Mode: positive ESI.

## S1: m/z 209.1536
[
191.106: 21.8
163.112: 15.6 "C11H15O+"
153.091: 19.0 "C9H13O2+"
151.112: 12.3 "C10H15O+"
149.060: 100.0
145.101: 15.0 "C11H13+"
133.101: 15.3 "C10H13+"
109.101: 11.1 "C8H13+"
109.065: 17.7 "C7H9O+"
107.086: 9.9 "C8H11+"
105.034: 51.6 "C7H5O+"
99.044: 20.9 "C5H7O2+"
95.050: 16.4 "C6H7O+"
93.070: 12.3 "C7H9+"
]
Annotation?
Ion C13H21O2+, likely [M+H]+ of C13H20O2; structure open. Estimated probability 0.91. Observed at 183 s.

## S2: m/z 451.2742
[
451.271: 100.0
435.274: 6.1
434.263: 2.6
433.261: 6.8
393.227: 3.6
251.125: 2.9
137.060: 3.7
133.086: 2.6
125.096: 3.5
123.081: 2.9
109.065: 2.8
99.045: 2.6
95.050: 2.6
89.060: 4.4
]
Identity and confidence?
Fragments with one fitting formula: 133.086 C6H13O3+, 109.065 C7H9O+, 99.045 C5H7O2+, 95.050 C6H7O+, 89.060 C4H9O2+. Possible markers: 133.086 (polyethylene glycol unit), 89.060 (polyethylene glycol unit). No confident formula. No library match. Observed at 190 s.

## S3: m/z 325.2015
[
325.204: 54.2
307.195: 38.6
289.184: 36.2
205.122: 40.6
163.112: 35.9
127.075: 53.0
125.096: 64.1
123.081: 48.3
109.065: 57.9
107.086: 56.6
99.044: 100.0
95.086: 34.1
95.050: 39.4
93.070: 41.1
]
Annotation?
Candidate ion formulas, none certain: C18H29O5+, score 0.62. Assuming C18H29O5+: assigned ions: 205.122 C13H17O2+, 163.112 C11H15O+, 127.075 C7H11O2+, 109.065 C7H9O+, 107.086 C8H11+, 99.044 C5H7O2+, 95.086 C7H11+, 95.050 C6H7O+, 93.070 C7H9+. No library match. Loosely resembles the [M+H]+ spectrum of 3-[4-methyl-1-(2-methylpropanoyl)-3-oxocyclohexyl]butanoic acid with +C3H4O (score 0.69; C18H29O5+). Observed at 185 s.

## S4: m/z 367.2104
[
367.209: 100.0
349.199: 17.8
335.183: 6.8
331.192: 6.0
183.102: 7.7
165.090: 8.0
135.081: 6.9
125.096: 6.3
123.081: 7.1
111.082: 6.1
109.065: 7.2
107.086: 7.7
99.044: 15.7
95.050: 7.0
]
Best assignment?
Precursor loses H2O to 349.199. Fragments with one fitting formula: 109.065 C7H9O+, 107.086 C8H11+, 99.044 C5H7O2+, 95.050 C6H7O+. No confident formula. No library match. Observed at 189 s.

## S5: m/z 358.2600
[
307.196: 50.1
256.227: 76.1 "C15H30NO2+"
153.091: 43.0 "C9H13O2+"
127.075: 44.7 "C7H11O2+"
125.096: 46.6
123.081: 40.6
111.081: 57.2 "C7H11O+"
109.065: 42.4 "C7H9O+"
107.087: 44.8
101.060: 43.1 "C5H9O2+"
99.044: 100.0 "C5H7O2+"
95.086: 44.5 "C7H11+"
95.051: 39.3
83.086: 39.2 "C6H11+"
]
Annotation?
Ion formula probably C19H36NO5+. This scan alone may not settle the call. Estimated probability 0.75. Observed at 183 s.

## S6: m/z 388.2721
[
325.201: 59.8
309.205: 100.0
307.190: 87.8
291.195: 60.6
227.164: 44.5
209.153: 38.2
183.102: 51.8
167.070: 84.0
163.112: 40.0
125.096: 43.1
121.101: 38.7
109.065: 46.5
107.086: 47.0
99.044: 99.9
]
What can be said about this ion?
Fragments with one fitting formula: 163.112 C11H15O+, 121.101 C9H13+, 109.065 C7H9O+, 107.086 C8H11+, 99.044 C5H7O2+. No confident formula. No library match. Observed at 185 s.

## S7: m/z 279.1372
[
279.138: 100.0 "precursor"
238.095: 12.2
237.091: 55.9 "C16H13O2+"
232.170: 9.9
226.094: 10.5
225.091: 56.2 "C15H13O2+"
223.075: 7.7 "C15H11O2+"
212.079: 9.7
211.075: 62.3 "C14H11O2+"
199.076: 8.6 "C13H11O2+"
135.080: 9.9
131.049: 6.1 "C9H7O+"
117.070: 8.3 "C9H9+"
107.049: 11.2 "C7H7O+"
]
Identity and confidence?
Tentatively Oc1ccc2cc1Oc1ccc(cc1)CCC=CC=CC2 or a related isomer (C19H18O2, [M+H]+). Estimated probability 0.51. Observed at 186 s.
Ranked candidates for C19H18O2 [M+H]+: 0.41 Oc1ccc2cc1Oc1ccc(cc1)CCC=CC=CC2; 0.03 Oc1ccc2cc1-c1cc(ccc1O)CCC=CC=CC2; 0.56 not listed

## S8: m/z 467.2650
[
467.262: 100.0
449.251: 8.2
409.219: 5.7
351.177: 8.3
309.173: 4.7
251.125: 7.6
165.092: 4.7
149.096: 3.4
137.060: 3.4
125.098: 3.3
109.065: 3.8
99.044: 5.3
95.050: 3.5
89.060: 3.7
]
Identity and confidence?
Fragments with one fitting formula: 149.096 C10H13O+, 137.060 C8H9O2+, 109.065 C7H9O+, 99.044 C5H7O2+, 95.050 C6H7O+. No confident formula. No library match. Observed at 188 s.

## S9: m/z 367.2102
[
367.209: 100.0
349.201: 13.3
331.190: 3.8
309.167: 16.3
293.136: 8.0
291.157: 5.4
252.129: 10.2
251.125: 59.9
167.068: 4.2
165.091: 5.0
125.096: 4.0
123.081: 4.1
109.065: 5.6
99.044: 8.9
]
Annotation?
Reads as magnesium adduct ion (MgC16H36O5Cl+). Estimated probability 0.67. Observed at 182 s.

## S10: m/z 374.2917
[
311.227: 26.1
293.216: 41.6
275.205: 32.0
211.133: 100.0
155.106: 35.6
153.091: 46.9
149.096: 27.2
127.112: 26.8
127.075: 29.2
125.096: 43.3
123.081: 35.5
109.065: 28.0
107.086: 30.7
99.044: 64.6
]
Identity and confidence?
Fragments with one fitting formula: 155.106 C9H15O2+, 149.096 C10H13O+, 127.112 C8H15O+, 127.075 C7H11O2+, 109.065 C7H9O+, 107.086 C8H11+, 99.044 C5H7O2+. No confident formula. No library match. Observed at 187 s.

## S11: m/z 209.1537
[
209.153: 56.1 "precursor"
166.131: 14.9
165.127: 100.0 "C11H17O+"
153.091: 26.9 "C9H13O2+"
149.060: 49.9
133.101: 17.8 "C10H13+"
121.101: 16.0 "C9H13+"
109.101: 19.8 "C8H13+"
109.065: 16.3 "C7H9O+"
107.086: 16.6 "C8H11+"
105.034: 25.2 "C7H5O+"
99.081: 17.5 "C6H11O+"
99.044: 29.2 "C5H7O2+"
93.070: 15.9 "C7H9+"
]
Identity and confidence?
Ion C13H21O2+, likely [M+H]+ of C13H20O2; structure open. Estimated probability 0.87. Observed at 188 s.

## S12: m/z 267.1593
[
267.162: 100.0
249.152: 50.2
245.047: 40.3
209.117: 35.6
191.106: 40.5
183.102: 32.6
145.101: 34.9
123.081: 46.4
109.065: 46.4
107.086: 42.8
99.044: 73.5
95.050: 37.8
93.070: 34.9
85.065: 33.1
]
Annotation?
Fragments with one fitting formula: 145.101 C11H13+, 109.065 C7H9O+, 107.086 C8H11+, 99.044 C5H7O2+, 95.050 C6H7O+, 93.070 C7H9+, 85.065 C5H9O+. No confident formula. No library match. Observed at 183 s.

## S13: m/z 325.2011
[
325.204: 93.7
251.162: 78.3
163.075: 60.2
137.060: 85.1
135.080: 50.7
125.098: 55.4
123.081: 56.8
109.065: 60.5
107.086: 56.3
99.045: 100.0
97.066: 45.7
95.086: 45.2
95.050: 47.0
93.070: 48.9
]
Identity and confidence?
Fragments with one fitting formula: 109.065 C7H9O+, 107.086 C8H11+, 99.045 C5H7O2+, 95.086 C7H11+, 95.050 C6H7O+, 93.070 C7H9+. No confident formula. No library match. Observed at 190 s.

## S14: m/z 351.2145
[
351.214: 100.0 "precursor"
333.210: 4.3
293.177: 4.1
293.140: 2.2
251.125: 2.4 "C12H20NaO4+"
235.094: 8.3 "C11H16NaO4+"
167.070: 2.0 "C9H11O3+"
149.096: 1.9 "C10H13O+"
125.096: 2.0
123.080: 2.1
109.065: 2.8 "C7H9O+"
107.086: 2.3 "C8H11+"
99.045: 2.4 "C5H7O2+"
95.086: 1.9 "C7H11+"
]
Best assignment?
Ion formula probably C18H32NaO5+. Estimated probability 0.61. Observed at 183 s.

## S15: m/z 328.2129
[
295.195: 66.6
265.143: 80.4 "C15H21O4+"
167.107: 75.0 "C10H15O2+"
135.081: 62.5
127.075: 100.0 "C7H11O2+"
125.096: 69.3
123.081: 78.8
121.101: 71.2 "C9H13+"
109.066: 70.8
107.086: 77.1 "C8H11+"
99.044: 96.3 "C5H7O2+"
95.086: 94.7 "C7H11+"
93.070: 67.5 "C7H9+"
81.070: 63.4 "C6H9+"
]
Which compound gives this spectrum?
Ion formula probably C17H30NO5+. This ion alone may not settle the call. Estimated probability 0.72. Observed at 191 s.

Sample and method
Listed for the study as a whole: Homo sapiens, environmental samples
Mass spectrometer: Orbitrap (Q-Exactive)
Study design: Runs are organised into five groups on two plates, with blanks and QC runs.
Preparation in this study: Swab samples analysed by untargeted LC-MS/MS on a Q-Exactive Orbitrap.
Material: swab
Accession: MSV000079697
